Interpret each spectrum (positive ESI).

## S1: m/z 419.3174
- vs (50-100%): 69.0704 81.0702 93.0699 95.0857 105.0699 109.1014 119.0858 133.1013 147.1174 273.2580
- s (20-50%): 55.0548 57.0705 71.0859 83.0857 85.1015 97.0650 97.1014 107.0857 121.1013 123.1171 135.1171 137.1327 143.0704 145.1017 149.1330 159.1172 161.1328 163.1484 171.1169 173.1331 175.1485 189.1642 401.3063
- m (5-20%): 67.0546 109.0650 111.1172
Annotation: Ion formula probably C26H43O4+. Observed at 7.7 min.
Peak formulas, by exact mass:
- 401.3063: C26H41O3+ loss of H2O
- 273.2580: C20H33+
- 189.1642: C14H21+
- 175.1485: C13H19+
- 173.1331: C13H17+
- 171.1169: C13H15+
- 163.1484: C12H19+
- 161.1328: C12H17+
- 159.1172: C12H15+
- 149.1330: C11H17+
- 147.1174: C11H15+
- 145.1017: C11H13+
- 143.0704: C7H11O3+
- 137.1327: C10H17+
- 135.1171: C10H15+
- 123.1171: C9H15+
- 119.0858: C9H11+
- 111.1172: C8H15+
- 109.1014: C8H13+
- 109.0650: C7H9O+
- 107.0857: C8H11+
- 105.0699: C8H9+
- 97.1014: C7H13+
- 97.0650: C6H9O+
- 95.0857: C7H11+
- 93.0699: C7H9+
- 85.1015: C6H13+
- 83.0857: C6H11+
- 81.0702: C6H9+
- 71.0859: C5H11+
- 69.0704: C5H9+
- 67.0546: C5H7+
- 57.0705: C4H9+
- 55.0548: C4H7+

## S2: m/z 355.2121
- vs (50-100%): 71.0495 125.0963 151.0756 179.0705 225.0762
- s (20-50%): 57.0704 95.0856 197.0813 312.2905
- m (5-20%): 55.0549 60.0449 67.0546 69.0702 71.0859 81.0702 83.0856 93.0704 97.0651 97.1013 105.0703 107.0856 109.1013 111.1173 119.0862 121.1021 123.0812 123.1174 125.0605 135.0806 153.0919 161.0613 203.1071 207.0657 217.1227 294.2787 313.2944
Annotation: Ion C19H31O6+, likely [M+H]+ of C19H30O6; structure open. Observed at 7.7 min.
Peak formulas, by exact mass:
- 225.0762: C11H13O5+
- 197.0813: C10H13O4+
- 179.0705: C10H11O3+
- 153.0919: C9H13O2+
- 151.0756: C9H11O2+
- 135.0806: C9H11O+
- 125.0605: C7H9O2+
- 123.1174: C9H15+
- 123.0812: C8H11O+
- 119.0862: C9H11+
- 111.1173: C8H15+
- 109.1013: C8H13+
- 107.0856: C8H11+
- 105.0703: C8H9+
- 97.1013: C7H13+
- 97.0651: C6H9O+
- 95.0856: C7H11+
- 93.0704: C7H9+
- 83.0856: C6H11+
- 81.0702: C6H9+
- 71.0859: C5H11+
- 71.0495: C4H7O+
- 69.0702: C5H9+
- 67.0546: C5H7+
- 57.0704: C4H9+
- 55.0549: C4H7+

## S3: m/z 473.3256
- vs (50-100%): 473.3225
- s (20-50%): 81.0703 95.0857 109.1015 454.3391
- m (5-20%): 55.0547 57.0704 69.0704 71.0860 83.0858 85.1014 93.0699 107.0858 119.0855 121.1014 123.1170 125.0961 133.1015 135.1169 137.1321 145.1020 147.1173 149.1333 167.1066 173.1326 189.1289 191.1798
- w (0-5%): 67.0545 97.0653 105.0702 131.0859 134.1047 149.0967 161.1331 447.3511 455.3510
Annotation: Fragments with one fitting formula: 173.1326 C13H17+, 161.1331 C12H17+, 149.0967 C10H13O+, 147.1173 C11H15+, 145.1020 C11H13+, 137.1321 C10H17+, 135.1169 C10H15+, 131.0859 C10H11+, 123.1170 C9H15+, 119.0855 C9H11+, 109.1015 C8H13+, 107.0858 C8H11+, 105.0702 C8H9+, 97.0653 C6H9O+, 95.0857 C7H11+, 93.0699 C7H9+, 85.1014 C6H13+, 83.0858 C6H11+, 81.0703 C6H9+, 71.0860 C5H11+, 69.0704 C5H9+, 67.0545 C5H7+, 57.0704 C4H9+, 55.0547 C4H7+. Observed at 7.7 min.

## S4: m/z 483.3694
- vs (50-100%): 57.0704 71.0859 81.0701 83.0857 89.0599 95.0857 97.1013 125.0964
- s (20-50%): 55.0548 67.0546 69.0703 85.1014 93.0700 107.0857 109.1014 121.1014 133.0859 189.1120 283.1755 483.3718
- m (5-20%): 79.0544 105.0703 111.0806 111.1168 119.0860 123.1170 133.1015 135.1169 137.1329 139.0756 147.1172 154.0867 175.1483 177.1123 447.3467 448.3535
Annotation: Formula candidates: C28H51O6+ (97% of fragment height). If right, neutral C28H50O6, [M+H]+. Under C28H51O6+: main product ions: 447.3467 C28H47O4+, 189.1120 C9H17O4+, 175.1483 C13H19+, 147.1172 C11H15+, 139.0756 C8H11O2+, 137.1329 C10H17+, 135.1169 C10H15+, 123.1170 C9H15+, 119.0860 C9H11+, 111.1168 C8H15+, 111.0806 C7H11O+, 109.1014 C8H13+, 107.0857 C8H11+, 105.0703 C8H9+, 97.1013 C7H13+, 95.0857 C7H11+, 93.0700 C7H9+, 85.1014 C6H13+, 83.0857 C6H11+, 81.0701 C6H9+, 79.0544 C6H7+, 71.0859 C5H11+, 69.0703 C5H9+, 67.0546 C5H7+, 57.0704 C4H9+, 55.0548 C4H7+. Observed at 7.7 min.

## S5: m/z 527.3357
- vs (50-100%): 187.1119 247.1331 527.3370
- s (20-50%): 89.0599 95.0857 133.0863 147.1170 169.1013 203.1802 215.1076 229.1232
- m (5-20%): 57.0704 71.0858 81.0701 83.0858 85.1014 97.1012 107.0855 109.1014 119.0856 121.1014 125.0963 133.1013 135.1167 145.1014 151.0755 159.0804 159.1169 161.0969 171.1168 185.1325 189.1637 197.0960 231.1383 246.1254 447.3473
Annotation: Ion formula probably C32H47O6+. Observed at 7.7 min.
Peak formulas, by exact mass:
- 527.3370: precursor
- 247.1331: C15H19O3+
- 246.1254: C15H18O3+•
- 231.1383: C15H19O2+
- 229.1232: C15H17O2+
- 215.1076: C14H15O2+
- 203.1802: C15H23+
- 197.0960: C14H13O+
- 189.1637: C14H21+
- 187.1119: C13H15O+
- 185.1325: C14H17+
- 171.1168: C13H15+
- 169.1013: C13H13+
- 161.0969: C11H13O+
- 159.1169: C12H15+
- 159.0804: C11H11O+
- 151.0755: C9H11O2+
- 147.1170: C11H15+
- 145.1014: C11H13+
- 135.1167: C10H15+
- 119.0856: C9H11+
- 109.1014: C8H13+
- 107.0855: C8H11+
- 97.1012: C7H13+
- 95.0857: C7H11+
- 85.1014: C6H13+
- 83.0858: C6H11+
- 81.0701: C6H9+
- 71.0858: C5H11+
- 57.0704: C4H9+

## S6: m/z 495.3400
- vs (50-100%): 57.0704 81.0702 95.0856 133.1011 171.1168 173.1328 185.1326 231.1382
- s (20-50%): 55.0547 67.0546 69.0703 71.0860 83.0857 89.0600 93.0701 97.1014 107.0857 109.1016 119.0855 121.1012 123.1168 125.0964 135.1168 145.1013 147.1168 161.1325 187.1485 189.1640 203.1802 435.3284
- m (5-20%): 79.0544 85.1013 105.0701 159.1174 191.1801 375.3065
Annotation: Fragments with one fitting formula: 173.1328 C13H17+, 171.1168 C13H15+, 161.1325 C12H17+, 159.1174 C12H15+, 147.1168 C11H15+, 145.1013 C11H13+, 135.1168 C10H15+, 123.1168 C9H15+, 119.0855 C9H11+, 109.1016 C8H13+, 107.0857 C8H11+, 105.0701 C8H9+, 97.1014 C7H13+, 95.0856 C7H11+, 93.0701 C7H9+, 89.0600 C4H9O2+, 85.1013 C6H13+, 83.0857 C6H11+, 81.0702 C6H9+, 79.0544 C6H7+, 71.0860 C5H11+, 69.0703 C5H9+, 67.0546 C5H7+, 57.0704 C4H9+, 55.0547 C4H7+. Commonly read as 89.0600 (polyethylene glycol unit), though other structures fit. Observed at 7.7 min.

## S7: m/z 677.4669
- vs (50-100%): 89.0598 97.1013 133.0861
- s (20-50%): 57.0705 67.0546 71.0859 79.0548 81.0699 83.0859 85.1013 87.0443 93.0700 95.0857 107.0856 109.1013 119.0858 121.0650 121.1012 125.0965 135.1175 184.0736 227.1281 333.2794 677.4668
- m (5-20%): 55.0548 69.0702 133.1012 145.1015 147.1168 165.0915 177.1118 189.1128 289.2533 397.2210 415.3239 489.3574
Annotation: Fragments with one fitting formula: 165.0915 C10H13O2+, 147.1168 C11H15+, 145.1015 C11H13+, 135.1175 C10H15+, 121.0650 C8H9O+, 119.0858 C9H11+, 109.1013 C8H13+, 107.0856 C8H11+, 97.1013 C7H13+, 95.0857 C7H11+, 93.0700 C7H9+, 89.0598 C4H9O2+, 87.0443 C4H7O2+, 85.1013 C6H13+, 83.0859 C6H11+, 81.0699 C6H9+, 79.0548 C6H7+, 71.0859 C5H11+, 69.0702 C5H9+, 67.0546 C5H7+, 57.0705 C4H9+, 55.0548 C4H7+. Commonly read as 89.0598 (polyethylene glycol unit), though other structures fit. Observed at 7.7 min.

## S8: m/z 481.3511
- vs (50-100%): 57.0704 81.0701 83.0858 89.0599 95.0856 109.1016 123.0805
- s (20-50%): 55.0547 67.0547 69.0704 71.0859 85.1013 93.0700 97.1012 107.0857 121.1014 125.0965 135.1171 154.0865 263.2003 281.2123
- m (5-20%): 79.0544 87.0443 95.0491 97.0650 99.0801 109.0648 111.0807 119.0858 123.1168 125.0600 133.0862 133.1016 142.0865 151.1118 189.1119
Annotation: Ion formula probably C28H49O6+. This spectrum alone may not be enough to confirm it. Observed at 7.7 min.
Peak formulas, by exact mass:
- 281.2123: C17H29O3+
- 263.2003: C17H27O2+
- 189.1119: C9H17O4+
- 151.1118: C10H15O+
- 135.1171: C10H15+
- 125.0600: C7H9O2+
- 123.1168: C9H15+
- 123.0805: C8H11O+
- 119.0858: C9H11+
- 111.0807: C7H11O+
- 109.1016: C8H13+
- 109.0648: C7H9O+
- 107.0857: C8H11+
- 99.0801: C6H11O+
- 97.1012: C7H13+
- 97.0650: C6H9O+
- 95.0856: C7H11+
- 95.0491: C6H7O+
- 93.0700: C7H9+
- 87.0443: C4H7O2+
- 85.1013: C6H13+
- 83.0858: C6H11+
- 81.0701: C6H9+
- 79.0544: C6H7+
- 71.0859: C5H11+
- 69.0704: C5H9+
- 67.0547: C5H7+
- 57.0704: C4H9+
- 55.0547: C4H7+

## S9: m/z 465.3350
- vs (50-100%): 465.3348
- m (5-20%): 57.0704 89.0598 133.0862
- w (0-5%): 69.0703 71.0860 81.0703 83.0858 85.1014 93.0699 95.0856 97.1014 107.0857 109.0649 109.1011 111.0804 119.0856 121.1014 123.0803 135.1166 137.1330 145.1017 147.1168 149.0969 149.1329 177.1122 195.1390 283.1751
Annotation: Fragments with one fitting formula: 135.1166 C10H15+, 123.0803 C8H11O+, 119.0856 C9H11+, 111.0804 C7H11O+, 109.1011 C8H13+, 107.0857 C8H11+, 97.1014 C7H13+, 95.0856 C7H11+, 93.0699 C7H9+, 89.0598 C4H9O2+, 85.1014 C6H13+, 83.0858 C6H11+, 81.0703 C6H9+, 71.0860 C5H11+, 69.0703 C5H9+, 57.0704 C4H9+. Commonly read as 89.0598 (polyethylene glycol unit), though other structures fit. Observed at 7.7 min.

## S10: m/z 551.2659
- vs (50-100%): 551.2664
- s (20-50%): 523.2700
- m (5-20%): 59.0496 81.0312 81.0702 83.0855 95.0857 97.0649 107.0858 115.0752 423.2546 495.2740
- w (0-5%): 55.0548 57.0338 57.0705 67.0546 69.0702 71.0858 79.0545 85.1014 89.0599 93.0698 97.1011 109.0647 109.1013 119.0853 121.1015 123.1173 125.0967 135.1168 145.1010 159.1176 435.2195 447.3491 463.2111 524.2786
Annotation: Fragments with one fitting formula: 159.1176 C12H15+, 145.1010 C11H13+, 135.1168 C10H15+, 123.1173 C9H15+, 119.0853 C9H11+, 115.0752 C6H11O2+, 109.1013 C8H13+, 109.0647 C7H9O+, 107.0858 C8H11+, 97.1011 C7H13+, 97.0649 C6H9O+, 95.0857 C7H11+, 93.0698 C7H9+, 89.0599 C4H9O2+, 85.1014 C6H13+, 83.0855 C6H11+, 81.0702 C6H9+, 79.0545 C6H7+, 71.0858 C5H11+, 69.0702 C5H9+, 67.0546 C5H7+, 59.0496 C3H7O+, 57.0705 C4H9+, 57.0338 C3H5O+, 55.0548 C4H7+. Formula candidates: C32H39O8+ (91% of fragment height). Observed at 7.7 min.

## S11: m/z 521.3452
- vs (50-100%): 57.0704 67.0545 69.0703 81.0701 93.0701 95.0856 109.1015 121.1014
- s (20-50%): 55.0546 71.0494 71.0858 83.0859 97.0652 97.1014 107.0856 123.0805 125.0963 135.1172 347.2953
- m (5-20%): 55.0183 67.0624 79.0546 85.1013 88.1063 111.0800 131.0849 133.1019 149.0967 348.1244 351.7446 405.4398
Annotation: Fragments with one fitting formula: 149.0967 C10H13O+, 135.1172 C10H15+, 123.0805 C8H11O+, 109.1015 C8H13+, 107.0856 C8H11+, 97.1014 C7H13+, 97.0652 C6H9O+, 95.0856 C7H11+, 93.0701 C7H9+, 85.1013 C6H13+, 83.0859 C6H11+, 81.0701 C6H9+, 79.0546 C6H7+, 71.0858 C5H11+, 71.0494 C4H7O+, 69.0703 C5H9+, 67.0545 C5H7+, 57.0704 C4H9+, 55.0546 C4H7+, 55.0183 C3H3O+. Formula candidates: C30H49O7+ (97% of fragment height). Observed at 7.7 min.

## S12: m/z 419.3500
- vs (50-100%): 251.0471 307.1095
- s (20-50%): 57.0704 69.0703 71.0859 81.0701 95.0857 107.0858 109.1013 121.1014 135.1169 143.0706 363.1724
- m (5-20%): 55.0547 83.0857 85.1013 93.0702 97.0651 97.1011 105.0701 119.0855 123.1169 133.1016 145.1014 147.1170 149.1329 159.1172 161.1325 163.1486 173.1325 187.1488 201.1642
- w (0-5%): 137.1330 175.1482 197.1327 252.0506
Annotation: Fragments with one fitting formula: 173.1325 C13H17+, 163.1486 C12H19+, 161.1325 C12H17+, 159.1172 C12H15+, 149.1329 C11H17+, 147.1170 C11H15+, 145.1014 C11H13+, 143.0706 C7H11O3+, 135.1169 C10H15+, 123.1169 C9H15+, 119.0855 C9H11+, 109.1013 C8H13+, 107.0858 C8H11+, 105.0701 C8H9+, 97.1011 C7H13+, 97.0651 C6H9O+, 95.0857 C7H11+, 93.0702 C7H9+, 85.1013 C6H13+, 83.0857 C6H11+, 81.0701 C6H9+, 71.0859 C5H11+, 69.0703 C5H9+, 57.0704 C4H9+, 55.0547 C4H7+. Observed at 7.7 min.

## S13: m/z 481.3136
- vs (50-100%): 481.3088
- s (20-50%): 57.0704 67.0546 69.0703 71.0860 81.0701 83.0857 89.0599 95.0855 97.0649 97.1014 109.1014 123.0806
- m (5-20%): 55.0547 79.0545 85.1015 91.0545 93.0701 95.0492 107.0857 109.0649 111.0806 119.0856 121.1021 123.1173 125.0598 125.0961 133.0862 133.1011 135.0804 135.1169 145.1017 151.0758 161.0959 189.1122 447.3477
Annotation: Fragments with one fitting formula: 151.0758 C9H11O2+, 145.1017 C11H13+, 135.1169 C10H15+, 135.0804 C9H11O+, 125.0598 C7H9O2+, 123.1173 C9H15+, 123.0806 C8H11O+, 119.0856 C9H11+, 111.0806 C7H11O+, 109.1014 C8H13+, 109.0649 C7H9O+, 107.0857 C8H11+, 97.1014 C7H13+, 97.0649 C6H9O+, 95.0855 C7H11+, 95.0492 C6H7O+, 93.0701 C7H9+, 91.0545 C7H7+, 89.0599 C4H9O2+, 85.1015 C6H13+, 83.0857 C6H11+, 81.0701 C6H9+, 79.0545 C6H7+, 71.0860 C5H11+, 69.0703 C5H9+, 67.0546 C5H7+, 57.0704 C4H9+, 55.0547 C4H7+. Commonly read as 89.0599 (polyethylene glycol unit), though other structures fit. Formula candidates: C25H46NaO7+ (97% of fragment height). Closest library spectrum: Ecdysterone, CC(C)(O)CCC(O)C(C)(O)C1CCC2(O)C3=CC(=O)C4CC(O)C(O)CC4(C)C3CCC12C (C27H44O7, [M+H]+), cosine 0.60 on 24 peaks; too weak to name it. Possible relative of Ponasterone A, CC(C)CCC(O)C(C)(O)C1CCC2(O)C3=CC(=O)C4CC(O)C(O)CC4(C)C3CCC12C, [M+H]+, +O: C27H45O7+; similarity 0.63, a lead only. Observed at 7.7 min.

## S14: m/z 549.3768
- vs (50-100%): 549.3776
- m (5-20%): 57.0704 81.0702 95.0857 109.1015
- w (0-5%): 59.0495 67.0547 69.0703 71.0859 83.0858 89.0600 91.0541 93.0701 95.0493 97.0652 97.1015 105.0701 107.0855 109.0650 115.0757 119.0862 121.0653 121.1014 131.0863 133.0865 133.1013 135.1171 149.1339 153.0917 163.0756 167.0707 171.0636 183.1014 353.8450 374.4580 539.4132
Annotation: Fragments with one fitting formula: 167.0707 C9H11O3+, 153.0917 C9H13O2+, 135.1171 C10H15+, 131.0863 C10H11+, 121.0653 C8H9O+, 119.0862 C9H11+, 115.0757 C6H11O2+, 109.1015 C8H13+, 109.0650 C7H9O+, 107.0855 C8H11+, 105.0701 C8H9+, 97.1015 C7H13+, 97.0652 C6H9O+, 95.0857 C7H11+, 95.0493 C6H7O+, 93.0701 C7H9+, 91.0541 C7H7+, 89.0600 C4H9O2+, 83.0858 C6H11+, 81.0702 C6H9+, 71.0859 C5H11+, 69.0703 C5H9+, 67.0547 C5H7+, 59.0495 C3H7O+, 57.0704 C4H9+. Commonly read as 91.0541 (benzyl or tropylium), 89.0600 (polyethylene glycol unit), though other structures fit. Formula candidates: C32H53O7+ (92% of fragment height). Observed at 7.7 min.

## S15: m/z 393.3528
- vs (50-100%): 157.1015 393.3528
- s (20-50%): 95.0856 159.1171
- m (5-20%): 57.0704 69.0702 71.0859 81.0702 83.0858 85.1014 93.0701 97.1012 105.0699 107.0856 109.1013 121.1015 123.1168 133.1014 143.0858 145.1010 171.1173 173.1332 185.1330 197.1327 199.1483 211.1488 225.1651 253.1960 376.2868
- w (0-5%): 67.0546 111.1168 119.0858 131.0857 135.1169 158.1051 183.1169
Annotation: Fragments with one fitting formula: 173.1332 C13H17+, 171.1173 C13H15+, 159.1171 C12H15+, 157.1015 C12H13+, 145.1010 C11H13+, 143.0858 C11H11+, 135.1169 C10H15+, 131.0857 C10H11+, 123.1168 C9H15+, 119.0858 C9H11+, 111.1168 C8H15+, 109.1013 C8H13+, 107.0856 C8H11+, 105.0699 C8H9+, 97.1012 C7H13+, 95.0856 C7H11+, 93.0701 C7H9+, 85.1014 C6H13+, 83.0858 C6H11+, 81.0702 C6H9+, 71.0859 C5H11+, 69.0702 C5H9+, 67.0546 C5H7+, 57.0704 C4H9+. Formula candidates: C29H45+ (92% of fragment height). Observed at 7.7 min.

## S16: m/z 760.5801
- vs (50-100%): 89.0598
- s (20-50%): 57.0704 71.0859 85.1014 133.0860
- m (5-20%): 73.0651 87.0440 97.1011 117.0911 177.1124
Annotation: [M+NH4]+ of C38H78O13; a weak lead is CCCCCCCCCCCCCCOCCOCCOCCOCCOCCOCCOCCOCCOCCOCCOCCOCCO or something close to it. Likely class: Organooxygen compounds. Observed at 7.7 min.
Peak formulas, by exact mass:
- 177.1124: C8H17O4+
- 117.0911: C6H13O2+
- 97.1011: C7H13+
- 89.0598: C4H9O2+
- 87.0440: C4H7O2+
- 85.1014: C6H13+
- 73.0651: C4H9O+
- 71.0859: C5H11+
- 57.0704: C4H9+
Candidates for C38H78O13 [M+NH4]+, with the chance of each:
- CCCCCCCCCCCCCCOCCOCCOCCOCCOCCOCCOCCOCCOCCOCCOCCOCCO, p=0.52
- something else, p=0.48

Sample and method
Species: Homo sapiens
Acquired on: Q Exactive
Extract: 90% methanol
Method: C18 RP-UHPLC Q Exactive positive
Material: feces
Swab type: S3
Data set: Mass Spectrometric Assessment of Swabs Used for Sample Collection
Keywords: Swab, metabolomics, GNPS, feces
Repository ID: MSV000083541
